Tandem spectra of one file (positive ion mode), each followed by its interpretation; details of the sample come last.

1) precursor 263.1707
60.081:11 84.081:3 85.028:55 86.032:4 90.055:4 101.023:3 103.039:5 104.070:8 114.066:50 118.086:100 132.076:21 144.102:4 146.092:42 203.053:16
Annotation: Best ion formula, uncertain: C10H23N4O4+. Another ion of the same compound would help confirm this. Confidence 0.54. Observed at 0.3 min.
Peaks: 146.092: C5H12N3O2+; 144.102: C7H14NO2+; 132.076: C4H10N3O2+; 118.086: C5H12NO2+; 114.066: C4H8N3O+; 104.070: C4H10NO2+; 103.039: C4H7O3+; 85.028: C4H5O2+; 60.081: C3H10N+

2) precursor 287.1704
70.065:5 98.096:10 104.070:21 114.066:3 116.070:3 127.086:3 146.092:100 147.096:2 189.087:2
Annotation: Ranked ion formulas (unconfirmed): C12H23N4O4+ (score 0.25, explains 96%). Low-mass fragments fit 146.092 C5H12N3O2+, 104.070 C4H10NO2+, 98.096 C6H12N+. Observed at 0.3 min.

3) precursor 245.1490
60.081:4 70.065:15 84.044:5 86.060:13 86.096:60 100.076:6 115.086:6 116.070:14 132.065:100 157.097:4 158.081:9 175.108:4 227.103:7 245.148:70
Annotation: Ranked ion formulas (unconfirmed): C11H21N2O4+ (score 0.68, explains 88%). If right, neutral C11H20N2O4, [M+H]+. If C11H21N2O4+: fragments: 158.081 C7H12NO3+, 157.097 C7H13N2O2+, 132.065 C5H10NO3+, 116.070 C5H10NO2+, 115.086 C5H11N2O+, 100.076 C5H10NO+, 86.096 C5H12N+, 86.060 C4H8NO+, 84.044 C4H6NO+, 70.065 C4H8N+. Observed at 0.4 min.

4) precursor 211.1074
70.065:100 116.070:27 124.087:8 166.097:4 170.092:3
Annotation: Likely formula C10H14N2O3 ([M+H]+, ion C10H15N2O3+). Class: Carboxylic acids and derivatives. Confidence 0.75. Observed at 0.4 min.
Peaks: 116.070: C5H10NO2+ (loss of C5H5NO); 70.065: C4H8N+

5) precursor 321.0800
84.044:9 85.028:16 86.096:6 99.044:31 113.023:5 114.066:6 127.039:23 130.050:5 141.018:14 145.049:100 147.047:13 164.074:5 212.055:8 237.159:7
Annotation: Best ion formula, uncertain: C12H17O10+. Confidence 0.63. Observed at 0.4 min.
Peaks: 145.049: C6H9O4+; 141.018: C6H5O4+; 127.039: C6H7O3+; 113.023: C5H5O3+; 99.044: C5H7O2+; 85.028: C4H5O2+

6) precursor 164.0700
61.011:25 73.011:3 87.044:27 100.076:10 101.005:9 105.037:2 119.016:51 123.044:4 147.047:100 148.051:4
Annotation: Best ion formula, uncertain: C9H10NO2+. This scan alone may not settle the call. Observed at 0.4 min.

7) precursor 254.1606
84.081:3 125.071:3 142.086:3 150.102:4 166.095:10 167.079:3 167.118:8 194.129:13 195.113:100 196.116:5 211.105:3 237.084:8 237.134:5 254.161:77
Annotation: Tentatively Verpacamide A, NC(N)=NCCCC1NC(=O)C2CCCN2C1=O or a related isomer (C11H19N5O2, [M+H]+). Class: Carboxylic acids and derivatives. Confidence 0.58. Observed at 0.4 min.
Candidates for C11H19N5O2 [M+H]+, with the chance of each: Verpacamide A, NC(N)=NCCCC1NC(=O)C2CCCN2C1=O (58%); none of these (42%)
Peaks: 254.161: precursor; 237.134: C11H17N4O2+ (loss of NH3); 195.113: C10H15N2O2+ (loss of CH5N3); 194.129: C10H16N3O+ (loss of CH4N2O); 167.118: C9H15N2O+ (loss of C2H5N3O)

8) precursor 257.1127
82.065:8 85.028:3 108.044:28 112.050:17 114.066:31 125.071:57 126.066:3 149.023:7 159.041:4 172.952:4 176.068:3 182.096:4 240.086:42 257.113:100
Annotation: Likely formula C11H16N2O5 ([M+H]+, ion C11H17N2O5+). Confidence 0.80. Observed at 0.4 min.
Candidates for C11H16N2O5 [M+H]+, with the chance of each: 1-(beta-Ribofuranosyl)-1,4-dihydronicotinamide, NC(=O)C1=CN(C2OC(CO)C(O)C2O)C=CC1 (45%); none of these (55%)
Peaks: 257.113: precursor; 240.086: C11H14NO5+ (loss of NH3); 149.023: C8H5O3+; 125.071: C6H9N2O+; 108.044: C6H6NO+; 85.028: C4H5O2+; 82.065: C5H8N+

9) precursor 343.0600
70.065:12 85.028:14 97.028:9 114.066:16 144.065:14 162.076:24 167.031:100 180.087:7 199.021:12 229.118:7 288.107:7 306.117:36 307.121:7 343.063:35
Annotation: Low-mass fragments fit 162.076 C6H12NO4+, 144.065 C6H10NO3+, 114.066 C4H8N3O+, 97.028 C5H5O2+, 85.028 C4H5O2+, 70.065 C4H8N+. Observed at 0.4 min.

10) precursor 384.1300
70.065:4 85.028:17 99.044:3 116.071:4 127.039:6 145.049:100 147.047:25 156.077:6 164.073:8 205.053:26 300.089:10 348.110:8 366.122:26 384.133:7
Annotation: Low-mass fragments fit 156.077 C6H10N3O2+, 145.049 C6H9O4+, 127.039 C6H7O3+, 85.028 C4H5O2+. Observed at 0.4 min.

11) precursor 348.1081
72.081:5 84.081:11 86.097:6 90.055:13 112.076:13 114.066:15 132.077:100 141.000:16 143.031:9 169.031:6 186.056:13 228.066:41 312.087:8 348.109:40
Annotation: Composition C12H23NNaO7S+; not identified further. Another ion of the same compound would help confirm this. Observed at 0.4 min.

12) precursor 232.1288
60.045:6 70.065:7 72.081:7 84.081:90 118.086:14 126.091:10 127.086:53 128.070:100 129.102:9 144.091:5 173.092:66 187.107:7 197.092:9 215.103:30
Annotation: [M+H]+ of C9H17N3O4; best candidate, uncertain: N-acetylhomocitrulline, CC(=O)NC(CCCCNC(N)=O)C(=O)O. Class: Carboxylic acids and derivatives. Confidence 0.58. Observed at 0.4 min.
Candidates for C9H17N3O4 [M+H]+, with the chance of each: N-acetylhomocitrulline, CC(=O)NC(CCCCNC(N)=O)C(=O)O (58%); 6-acetamido-2-(carbamoylamino)hexanoic acid, CC(=O)NCCCCC(NC(N)=O)C(=O)O (4%); none of these (38%)
Peaks: 215.103: C9H15N2O4+ (loss of NH3); 197.092: C9H13N2O3+ (loss of H2O + NH3); 187.107: C8H15N2O3+ (loss of CH3NO); 173.092: C7H13N2O3+ (loss of C2H5NO); 129.102: C6H13N2O+; 128.070: C6H10NO2+; 127.086: C6H11N2O+; 126.091: C7H12NO+; 118.086: C5H12NO2+; 84.081: C5H10N+; 72.081: C4H10N+; 70.065: C4H8N+; 60.045: C2H6NO+

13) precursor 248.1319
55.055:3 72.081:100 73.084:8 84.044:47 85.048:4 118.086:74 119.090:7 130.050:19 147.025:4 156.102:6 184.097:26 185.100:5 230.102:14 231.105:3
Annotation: [M+H]+ of C10H18N2O5; best candidate, uncertain: gamma-glutamylvaline, CC(C)C(NC(=O)CCC(N)C(=O)O)C(=O)O. Class: Carboxylic acids and derivatives. What was isolated is the M+1 isotope of that ion. Confidence 0.65. Observed at 0.5 min.

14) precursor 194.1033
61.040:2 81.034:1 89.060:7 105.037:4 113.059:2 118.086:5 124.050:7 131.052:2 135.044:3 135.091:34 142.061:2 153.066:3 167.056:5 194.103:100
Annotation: Likely formula C8H11N5O ([M+H]+, ion C8H12N5O+). Observed at 0.5 min.

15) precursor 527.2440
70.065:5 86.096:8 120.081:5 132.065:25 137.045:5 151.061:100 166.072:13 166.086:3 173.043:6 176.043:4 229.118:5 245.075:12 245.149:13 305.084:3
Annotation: Low-mass fragments fit 166.072 C6H8N5O+, 151.061 C6H7N4O+, 132.065 C5H10NO3+, 120.081 C8H10N+, 86.096 C5H12N+. Observed at 0.5 min.

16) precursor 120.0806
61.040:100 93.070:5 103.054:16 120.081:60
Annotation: Composition C8H10N+; not identified further. Much of the strong signal is not assigned to this ion. Observed at 0.5 min.

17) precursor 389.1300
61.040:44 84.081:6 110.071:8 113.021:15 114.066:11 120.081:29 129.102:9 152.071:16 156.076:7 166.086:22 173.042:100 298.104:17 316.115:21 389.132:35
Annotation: Best ion formula, uncertain: C17H22N2NaO7+. Confidence 0.67. Observed at 0.5 min.
Candidates for C17H22N2O7 [M+Na]+, with the chance of each: O=C(O)C1Cc2c([nH]c3ccccc23)C(C(O)C(O)C(O)C(O)CO)N1 (49%); Tryptophan 2-C-mannoside, NC(Cc1c(C2OC(CO)C(O)C(O)C2O)[nH]c2ccccc12)C(=O)O (4%); none of these (47%)
Peaks: 389.132: precursor; 316.115: C15H19NNaO5+ (loss of C2H3NO2); 298.104: C15H17NNaO4+ (loss of C2H5NO3); 173.042: C5H10NaO5+; 166.086: C9H12NO2+; 152.071: C8H10NO2+; 129.102: C6H13N2O+; 120.081: C8H10N+; 113.021: C3H6NaO3+; 84.081: C5H10N+

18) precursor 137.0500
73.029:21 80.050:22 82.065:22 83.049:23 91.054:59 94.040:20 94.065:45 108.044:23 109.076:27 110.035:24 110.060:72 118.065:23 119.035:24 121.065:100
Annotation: Unassigned. Observed at 0.5 min.

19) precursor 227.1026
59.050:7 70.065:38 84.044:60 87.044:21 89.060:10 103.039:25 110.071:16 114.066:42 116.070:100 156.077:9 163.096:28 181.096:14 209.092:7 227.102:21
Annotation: Tentatively PyroGlu-Pro, O=C1CCC(C(=O)N2CCCC2C(=O)O)N1 or a related isomer (C10H14N2O4, [M+H]+). Class: Carboxylic acids and derivatives. Confidence 0.55. Observed at 0.5 min.
Candidates for C10H14N2O4 [M+H]+, with the chance of each: PyroGlu-Pro, O=C1CCC(C(=O)N2CCCC2C(=O)O)N1 (29%); none of these (71%)
Peaks: 227.102: precursor; 209.092: C10H13N2O3+ (loss of H2O); 181.096: C9H13N2O2+ (loss of CH2O2); 116.070: C5H10NO2+; 103.039: C4H7O3+; 89.060: C4H9O2+; 87.044: C4H7O2+; 84.044: C4H6NO+; 70.065: C4H8N+; 59.050: C3H7O+

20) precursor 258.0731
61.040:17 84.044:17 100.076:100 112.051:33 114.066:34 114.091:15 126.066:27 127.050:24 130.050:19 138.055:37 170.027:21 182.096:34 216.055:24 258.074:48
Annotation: Best ion formula, uncertain: C9H17KNO5+. Another ion of the same compound would help confirm this. Observed at 0.5 min.

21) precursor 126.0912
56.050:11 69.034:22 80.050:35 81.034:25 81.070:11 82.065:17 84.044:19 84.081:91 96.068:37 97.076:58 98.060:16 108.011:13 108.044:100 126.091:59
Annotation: Composition C7H12NO+; not identified further. Possibly formed in the source. Confidence 0.97. Observed at 0.5 min.
Peaks: 126.091: precursor; 98.060: C5H8NO+ (loss of C2H4); 84.081: C5H10N+ (loss of C2H2O); 84.044: C4H6NO+ (loss of C3H6); 82.065: C5H8N+ (loss of C2H4O); 81.070: C6H9+ (loss of CH3NO); 81.034: C5H5O+ (loss of C2H7N); 80.050: C5H6N+ (loss of C2H6O); 69.034: C4H5O+ (loss of C3H7N); 56.050: C3H6N+ (loss of C4H6O)

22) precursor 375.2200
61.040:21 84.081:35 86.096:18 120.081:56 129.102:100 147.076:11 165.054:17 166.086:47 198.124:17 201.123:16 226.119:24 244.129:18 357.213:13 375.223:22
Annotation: Low-mass fragments fit 147.076 C5H11N2O3+, 129.102 C6H13N2O+, 120.081 C8H10N+, 86.096 C5H12N+, 84.081 C5H10N+. Observed at 0.5 min.

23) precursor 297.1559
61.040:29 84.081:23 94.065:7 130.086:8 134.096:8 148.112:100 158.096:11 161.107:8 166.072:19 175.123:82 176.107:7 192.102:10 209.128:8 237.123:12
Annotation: Low-mass fragments fit 161.107 C10H13N2+, 158.096 C11H12N+, 148.112 C10H14N+, 134.096 C9H12N+, 130.086 C6H12NO2+, 94.065 C6H8N+, 84.081 C5H10N+. Observed at 0.5 min.

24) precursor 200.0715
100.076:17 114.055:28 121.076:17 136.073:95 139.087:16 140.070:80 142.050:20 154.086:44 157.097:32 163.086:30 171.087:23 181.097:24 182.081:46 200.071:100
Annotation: Best ion formula, uncertain: C7H15NNaO2S+. Another ion of the same compound would help confirm this. Observed at 0.6 min.

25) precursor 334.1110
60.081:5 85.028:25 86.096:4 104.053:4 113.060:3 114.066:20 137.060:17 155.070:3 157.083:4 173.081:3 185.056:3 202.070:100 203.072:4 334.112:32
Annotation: Likely formula C12H17N5O5 ([M+Na]+, ion C12H17N5NaO5+). Confidence 0.75. Observed at 0.6 min.
Candidates for C12H17N5O5 [M+Na]+, with the chance of each: N2,N2-Dimethylguanosine, CN(C)c1nc2c(ncn2C2OC(CO)C(O)C2O)c(=O)[nH]1 (23%); none of these (77%)
Peaks: 334.112: precursor; 202.070: C7H9N5NaO+; 157.083: C6H14NaO3+; 137.060: C8H9O2+; 114.066: C4H8N3O+; 86.096: C5H12N+; 85.028: C4H5O2+; 60.081: C3H10N+

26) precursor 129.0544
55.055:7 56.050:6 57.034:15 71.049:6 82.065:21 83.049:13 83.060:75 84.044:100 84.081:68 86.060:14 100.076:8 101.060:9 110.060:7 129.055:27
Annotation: Mass differences fit CH2O2 to 83.049. Low-mass fragments fit 101.060 C5H9O2+, 84.044 C4H6NO+, 83.060 C4H7N2+, 83.049 C5H7O+, 71.049 C4H7O+, 57.034 C3H5O+, 56.050 C3H6N+, 55.055 C4H7+. Observed at 0.6 min.

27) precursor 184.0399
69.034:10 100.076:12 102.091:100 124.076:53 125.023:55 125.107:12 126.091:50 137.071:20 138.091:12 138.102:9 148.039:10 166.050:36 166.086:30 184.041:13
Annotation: Low-mass fragments fit 137.071 C7H9N2O+. Observed at 0.6 min.

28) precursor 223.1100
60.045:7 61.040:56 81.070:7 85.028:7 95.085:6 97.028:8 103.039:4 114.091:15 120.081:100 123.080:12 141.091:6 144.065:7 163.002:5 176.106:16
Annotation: Low-mass fragments fit 123.080 C8H11O+, 114.091 C6H12NO+, 95.085 C7H11+, 81.070 C6H9+, 60.045 C2H6NO+. Observed at 0.6 min.

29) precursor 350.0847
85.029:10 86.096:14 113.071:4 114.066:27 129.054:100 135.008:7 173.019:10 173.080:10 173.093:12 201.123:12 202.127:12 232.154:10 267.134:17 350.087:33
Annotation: Low-mass fragments fit 173.093 C7H13N2O3+, 129.054 C6H9O3+, 114.066 C4H8N3O+, 86.096 C5H12N+, 85.029 C4H5O2+. Observed at 0.6 min.

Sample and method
Sample origin: Homo sapiens
MS platform: Q Exactive
Preparation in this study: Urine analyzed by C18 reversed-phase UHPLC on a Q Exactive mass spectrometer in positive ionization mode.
This injection: clinical group: type 1 diabetes; material: urine; method: C18 RP-UHPLC positive mode, Q Exactive
Project: SEED Grants - - Urine
Repository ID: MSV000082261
